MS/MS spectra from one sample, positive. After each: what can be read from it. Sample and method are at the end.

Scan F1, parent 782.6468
Minor [0-20%]: 600.739, 619.724, 604.793, 764.692, 603.677, 262.276, 619.018 | Major [20-100%]: 602.624 [C41H80NO+], 620.647, 601.736
Result: Tentatively the lipid HexCer 40:1;O3 (C46H89NO9, [M+H-H2O]+). This scan alone may not settle the call. tR 58.2 min.

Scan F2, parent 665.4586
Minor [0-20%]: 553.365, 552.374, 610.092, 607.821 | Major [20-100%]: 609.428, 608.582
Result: Best ion formula, uncertain: C42H64O4P+. What was isolated is the M+2 isotope of that ion. tR 58.3 min.

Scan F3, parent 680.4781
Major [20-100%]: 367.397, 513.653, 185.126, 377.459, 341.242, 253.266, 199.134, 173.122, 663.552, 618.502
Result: Best ion formula, uncertain: C42H67NO4P+. Another ion of the same compound would help confirm this. tR 58.2 min.

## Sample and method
Organism: Mus musculus
Instrument: LTQ Orbitrap Velos
Sample: treatment: wild-type West Nile virus; method: LC-MS/MS lipidomics, positive mode, C18 150 mm; time: 1 days; strain: C57BL/6J; extract: MPLEx chloroform/methanol, lipid phase; material: brain cortex
Title: Mouse cortex lipidome response to West Nile Virus
